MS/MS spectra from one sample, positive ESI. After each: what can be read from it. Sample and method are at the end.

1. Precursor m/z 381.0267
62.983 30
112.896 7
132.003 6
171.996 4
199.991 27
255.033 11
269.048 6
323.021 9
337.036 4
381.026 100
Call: Best ion formula, uncertain: C14H10ClF4N2O4+. Retention 0.8 min.

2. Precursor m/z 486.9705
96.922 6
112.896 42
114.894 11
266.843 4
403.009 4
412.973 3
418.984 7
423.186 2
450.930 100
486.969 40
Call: Reads as inorganic or metal-containing ion. Estimated probability 0.80. Retention 0.8 min.

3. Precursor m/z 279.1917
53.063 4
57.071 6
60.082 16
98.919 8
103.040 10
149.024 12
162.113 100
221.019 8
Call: Formula candidates: C12H27N2O5+ (score 0.75, explains 75%). Under C12H27N2O5+: fragment formulas: 162.113 C7H16NO3+, 103.040 C4H7O3+, 60.082 C3H10N+, 57.071 C4H9+. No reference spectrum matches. Retention 0.9 min.

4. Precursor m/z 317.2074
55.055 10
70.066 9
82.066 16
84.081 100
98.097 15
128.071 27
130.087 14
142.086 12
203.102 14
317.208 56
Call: Likely formula C15H28N2O5 ([M+H]+, ion C15H29N2O5+). Likely class: Carboxylic acids and derivatives. Estimated probability 0.86. Retention 4.7 min.
Peak formulas, by exact mass: 317.208 = C15H29N2O5+ (precursor); 142.086 = C7H12NO2+; 130.087 = C6H12NO2+; 128.071 = C6H10NO2+; 98.097 = C6H12N+; 84.081 = C5H10N+; 82.066 = C5H8N+; 70.066 = C4H8N+; 55.055 = C4H7+

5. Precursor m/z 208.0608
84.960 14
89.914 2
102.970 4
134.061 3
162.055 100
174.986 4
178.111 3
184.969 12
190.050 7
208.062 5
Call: Likely formula C10H9NO4 ([M+H]+, ion C10H10NO4+). Estimated probability 0.88. Retention 4.9 min.
Peak formulas, by exact mass: 208.062 = C10H10NO4+ (precursor); 190.050 = C10H8NO3+ (H2O lost); 162.055 = C9H8NO2+ (CH2O2 lost)

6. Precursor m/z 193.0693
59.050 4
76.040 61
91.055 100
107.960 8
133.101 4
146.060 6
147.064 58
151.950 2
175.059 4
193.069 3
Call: Neutral losses: CH2O2 to 147.064. Fragments with one fitting formula: 91.055 C7H7+, 76.040 C2H6NO2+. No formula scored well. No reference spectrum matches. Retention 5.2 min.

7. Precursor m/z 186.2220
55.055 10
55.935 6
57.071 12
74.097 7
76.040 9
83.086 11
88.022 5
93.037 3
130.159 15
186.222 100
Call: Ion formula C12H28N+; adduct and structure open. Likely class: Organonitrogen compounds. This scan alone may not settle the call. Estimated probability 0.98. Retention 5.5 min.
Peak formulas, by exact mass: 186.222 = C12H28N+ (precursor); 130.159 = C8H20N+ (C4H8 lost); 83.086 = C6H11+; 74.097 = C4H12N+; 57.071 = C4H9+; 55.055 = C4H7+

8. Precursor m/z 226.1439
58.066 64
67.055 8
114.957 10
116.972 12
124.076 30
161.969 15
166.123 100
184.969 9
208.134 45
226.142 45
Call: Likely formula C12H19NO3 ([M+H]+, ion C12H20NO3+). Estimated probability 0.77. Retention 5.7 min.
Peak formulas, by exact mass: 226.142 = C12H20NO3+ (precursor); 208.134 = C12H18NO2+ (H2O lost); 166.123 = C10H16NO+ (C2H4O2 lost); 124.076 = C7H10NO+; 67.055 = C5H7+; 58.066 = C3H8N+

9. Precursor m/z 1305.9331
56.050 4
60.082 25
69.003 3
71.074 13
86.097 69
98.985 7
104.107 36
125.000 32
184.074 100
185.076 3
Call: Fragments with one fitting formula: 104.107 C5H14NO+, 86.097 C5H12N+, 60.082 C3H10N+. No formula scored well. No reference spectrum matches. Retention 10.1 min.

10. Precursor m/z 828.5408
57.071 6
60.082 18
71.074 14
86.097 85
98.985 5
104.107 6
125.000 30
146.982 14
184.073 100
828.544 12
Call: Likely the lipid PC 36:5;O3 (C44H78NO11P, [M+H]+). Estimated probability 0.78. Retention 13.5 min.
Peak formulas, by exact mass: 828.544 = C44H79NO11P+ (precursor); 184.073 = C5H15NO4P+; 125.000 = C2H6O4P+; 104.107 = C5H14NO+; 98.985 = H4O4P+; 86.097 = C5H12N+; 60.082 = C3H10N+; 57.071 = C4H9+

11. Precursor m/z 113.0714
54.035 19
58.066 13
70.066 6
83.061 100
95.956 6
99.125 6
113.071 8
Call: Likely formula C5H8N2O ([M+H]+, ion C5H9N2O+). Estimated probability 0.86. Retention 14.1 min.
Candidates for C5H8N2O [M+H]+, with the chance of each: 2H-pyrimidin-1-ylmethanol, OCN1C=CC=NC1 (0.27); something else (0.73)
Peak formulas, by exact mass: 113.071 = C5H9N2O+ (precursor); 83.061 = C4H7N2+ (CH2O lost); 70.066 = C4H8N+ (HNCO lost); 58.066 = C3H8N+ (C2HNO lost); 54.035 = C3H4N+ (C2H5NO lost)

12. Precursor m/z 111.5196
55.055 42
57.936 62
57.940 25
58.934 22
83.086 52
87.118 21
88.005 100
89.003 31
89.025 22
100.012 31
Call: No formula scored well. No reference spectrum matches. Retention 15.6 min.

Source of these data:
Organism or sample type: Mus musculus domesticus
MS platform: Q Exactive
Run details: material: serum
Study: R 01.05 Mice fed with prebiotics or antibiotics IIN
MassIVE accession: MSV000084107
